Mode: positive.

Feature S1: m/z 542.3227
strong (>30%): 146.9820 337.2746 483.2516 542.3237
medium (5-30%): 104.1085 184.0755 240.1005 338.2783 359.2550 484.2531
Peaks explained: 483.2516 C23H41NaO7P+, 146.9820 C2H5NaO4P+. C26H50NNaO7P+; most likely C26H50NO7P as [M+Na]+. No structure assigned. Estimated probability 0.99. RT = 6.8 min

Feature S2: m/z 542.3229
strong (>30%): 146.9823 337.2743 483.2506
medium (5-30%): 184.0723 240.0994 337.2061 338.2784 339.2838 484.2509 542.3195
C26H50NNaO7P+; most likely C26H50NO7P as [M+Na]+. No structure assigned. Estimated probability 1.00. RT = 6.8 min

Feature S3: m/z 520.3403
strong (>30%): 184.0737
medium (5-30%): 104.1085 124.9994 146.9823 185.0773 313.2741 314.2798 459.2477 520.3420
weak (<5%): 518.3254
Tentatively the lipid LPC 18:2 (C26H50NO7P, [M+H]+). Estimated probability 0.54. RT = 7.0 min

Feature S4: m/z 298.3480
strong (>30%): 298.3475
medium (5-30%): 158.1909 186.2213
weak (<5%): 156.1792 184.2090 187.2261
Ion formula C20H44N+; adduct and structure open. This scan alone may not settle the call. RT = 7.4 min

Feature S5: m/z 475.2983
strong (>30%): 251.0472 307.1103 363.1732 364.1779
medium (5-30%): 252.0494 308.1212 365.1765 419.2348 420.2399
C28H44O4P+; most likely C28H43O4P as [M+H]+. No structure assigned. Estimated probability 0.90. RT = 8.4 min.
Chance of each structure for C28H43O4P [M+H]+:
  bis(2,4-ditert-butylphenyl) hydrogen phosphate, CC(C)(C)c1ccc(OP(=O)(O)Oc2ccc(C(C)(C)C)cc2C(C)(C)C)c(C(C)(C)C)c1: 0.30
  bis(2,6-ditert-butylphenyl) hydrogen phosphate, CC(C)(C)c1cccc(C(C)(C)C)c1OP(=O)(O)Oc1c(C(C)(C)C)cccc1C(C)(C)C: 0.07
  CC(C)(C)CC(C)(C)c1ccc(OP(=O)(O)Oc2ccc(C(C)(C)CC(C)(C)C)cc2)cc1: 0.04
  bis(3,5-ditert-butylphenyl) hydrogen phosphate, CC(C)(C)c1cc(OP(=O)(O)Oc2cc(C(C)(C)C)cc(C(C)(C)C)c2)cc(C(C)(C)C)c1: 0.03
  something else: 0.56

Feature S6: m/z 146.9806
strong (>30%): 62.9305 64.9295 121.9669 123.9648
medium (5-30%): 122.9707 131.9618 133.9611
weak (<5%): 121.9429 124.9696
Likely inorganic or metal-containing ion. Estimated probability 0.80. RT = 10.0 min

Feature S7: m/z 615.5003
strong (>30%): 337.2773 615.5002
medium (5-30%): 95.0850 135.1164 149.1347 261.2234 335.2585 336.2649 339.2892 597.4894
Ion formula C39H67O5+; adduct and structure open. This scan alone may not settle the call. RT = 10.0 min

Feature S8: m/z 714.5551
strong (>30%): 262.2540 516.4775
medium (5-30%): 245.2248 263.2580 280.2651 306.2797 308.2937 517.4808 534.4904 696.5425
Tentatively the lipid HexCer 34:2;O3 (C40H75NO9, [M+H]+). Estimated probability 0.52. RT = 10.1 min

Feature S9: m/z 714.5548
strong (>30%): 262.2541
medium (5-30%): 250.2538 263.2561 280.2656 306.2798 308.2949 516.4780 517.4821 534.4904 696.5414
Fragment formulas: 534.4904 C34H64NO3+, 280.2656 C18H34NO+, 262.2541 C18H32N+. Tentatively the lipid HexCer 34:2;O3 (C40H75NO9, [M+H]+). Estimated probability 0.53. RT = 10.1 min

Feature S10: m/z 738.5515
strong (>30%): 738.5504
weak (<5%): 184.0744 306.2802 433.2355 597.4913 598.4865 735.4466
Probably HexCer 34:1;O3, C40H77NO9, as [M+Na]+. This ion alone may not settle the call. Estimated probability 0.78. RT = 10.2 min

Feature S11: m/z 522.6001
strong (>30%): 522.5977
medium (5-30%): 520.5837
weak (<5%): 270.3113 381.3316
Ion formula C36H76N+; adduct and structure open. RT = 10.2 min

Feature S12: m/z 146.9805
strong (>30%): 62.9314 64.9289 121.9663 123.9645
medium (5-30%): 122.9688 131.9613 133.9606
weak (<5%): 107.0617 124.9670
Likely inorganic or metal-containing ion. Estimated probability 0.80. RT = 10.5 min

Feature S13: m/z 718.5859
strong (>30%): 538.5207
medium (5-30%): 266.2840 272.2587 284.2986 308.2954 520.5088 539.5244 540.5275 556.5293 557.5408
Peaks explained: 538.5207 C34H68NO3+, 308.2954 C20H38NO+. Probably HexCer 34:0;O3, C40H79NO9, as [M+H]+. Estimated probability 0.75. RT = 10.6 min

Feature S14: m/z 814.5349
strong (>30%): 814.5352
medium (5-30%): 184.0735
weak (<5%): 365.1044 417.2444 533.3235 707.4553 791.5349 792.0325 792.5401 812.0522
Ion formula probably C45H78NNaO8P+. This ion alone may not settle the call. Estimated probability 0.86. RT = 10.6 min

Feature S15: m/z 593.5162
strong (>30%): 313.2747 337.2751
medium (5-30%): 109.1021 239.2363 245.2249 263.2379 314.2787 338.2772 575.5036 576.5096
Fragment formulas: 337.2751 C21H37O3+, 313.2747 C19H37O3+, 263.2379 C18H31O+, 109.1021 C8H13+. Ion formula probably C37H69O5+. RT = 10.7 min

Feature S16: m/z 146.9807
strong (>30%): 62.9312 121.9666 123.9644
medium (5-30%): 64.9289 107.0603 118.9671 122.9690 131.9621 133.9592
Likely inorganic or metal-containing ion. Estimated probability 0.80. RT = 11.0 min

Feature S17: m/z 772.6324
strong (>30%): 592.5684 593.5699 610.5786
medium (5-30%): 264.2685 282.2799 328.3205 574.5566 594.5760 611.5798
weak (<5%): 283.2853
C44H86NO9+; most likely C44H85NO9 as [M+H]+. No structure assigned. Estimated probability 0.99. RT = 11.3 min

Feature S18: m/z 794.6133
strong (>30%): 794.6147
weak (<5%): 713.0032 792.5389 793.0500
Ion formula C44H85NNaO9+; adduct and structure open. This ion alone may not settle the call. RT = 11.3 min

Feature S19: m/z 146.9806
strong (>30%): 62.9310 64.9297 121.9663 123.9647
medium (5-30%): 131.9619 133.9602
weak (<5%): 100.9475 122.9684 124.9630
Likely inorganic or metal-containing ion. Estimated probability 0.80. RT = 11.5 min

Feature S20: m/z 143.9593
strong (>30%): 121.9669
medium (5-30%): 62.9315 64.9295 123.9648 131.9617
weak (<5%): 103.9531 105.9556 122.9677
Likely inorganic or metal-containing ion. Estimated probability 0.80. RT = 11.6 min

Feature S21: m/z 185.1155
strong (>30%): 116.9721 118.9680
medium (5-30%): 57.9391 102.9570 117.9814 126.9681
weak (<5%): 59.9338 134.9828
Likely inorganic or metal-containing ion. Estimated probability 0.80. RT = 11.7 min

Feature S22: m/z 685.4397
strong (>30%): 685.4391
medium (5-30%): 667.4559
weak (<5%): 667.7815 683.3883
Ion formula probably C42H63NaO4P+. This ion alone may not settle the call. RT = 11.8 min

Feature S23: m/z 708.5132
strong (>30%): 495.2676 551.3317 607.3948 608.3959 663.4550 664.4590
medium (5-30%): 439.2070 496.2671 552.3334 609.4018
Candidate ion formulas, none certain: C44H71NO4P+ 0.13. RT = 11.9 min

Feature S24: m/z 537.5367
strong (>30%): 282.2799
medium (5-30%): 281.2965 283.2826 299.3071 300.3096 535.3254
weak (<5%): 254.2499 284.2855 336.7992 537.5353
[M+H]+ of C34H68N2O2; a weak lead is N-[2-(hexadecanoylamino)ethyl]hexadecanamide, CCCCCCCCCCCCCCCC(=O)NCCNC(=O)CCCCCCCCCCCCCCC or something close to it. Estimated probability 0.68. RT = 12.1 min.
Chance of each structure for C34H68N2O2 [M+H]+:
  N-[2-(hexadecanoylamino)ethyl]hexadecanamide, CCCCCCCCCCCCCCCC(=O)NCCNC(=O)CCCCCCCCCCCCCCC: 0.68
  something else: 0.32

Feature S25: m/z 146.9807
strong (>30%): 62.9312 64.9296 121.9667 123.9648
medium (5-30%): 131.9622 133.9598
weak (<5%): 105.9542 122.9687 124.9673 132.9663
Likely inorganic or metal-containing ion. Estimated probability 0.80. RT = 12.1 min

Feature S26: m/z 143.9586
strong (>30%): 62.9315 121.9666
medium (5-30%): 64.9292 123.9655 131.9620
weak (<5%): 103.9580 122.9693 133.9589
Likely inorganic or metal-containing ion. Estimated probability 0.80. RT = 12.1 min

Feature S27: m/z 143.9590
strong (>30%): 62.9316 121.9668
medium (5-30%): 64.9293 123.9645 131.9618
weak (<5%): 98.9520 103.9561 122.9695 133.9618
Likely inorganic or metal-containing ion. Estimated probability 0.80. RT = 12.2 min

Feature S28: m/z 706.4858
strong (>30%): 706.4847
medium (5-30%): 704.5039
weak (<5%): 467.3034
Ion formula probably C37H71NO9P+. The selected precursor is its M+2 isotope peak. RT = 12.3 min

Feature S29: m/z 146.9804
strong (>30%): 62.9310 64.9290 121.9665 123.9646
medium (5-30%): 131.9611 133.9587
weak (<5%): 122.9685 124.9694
Likely inorganic or metal-containing ion. Estimated probability 0.80. RT = 12.6 min

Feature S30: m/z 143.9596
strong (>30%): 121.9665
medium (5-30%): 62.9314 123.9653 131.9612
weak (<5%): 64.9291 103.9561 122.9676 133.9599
Likely inorganic or metal-containing ion. Estimated probability 0.80. RT = 12.7 min

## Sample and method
Source given for the study: food metagenome
Instrument: maXis
Extract: ethanol-water (19:1)
Setting: solid material, frozen
Method: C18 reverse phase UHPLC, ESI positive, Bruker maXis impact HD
Material: Churros
Food category: food_source_plant
Data set: GFOP - Food - Beverage - Data set 1
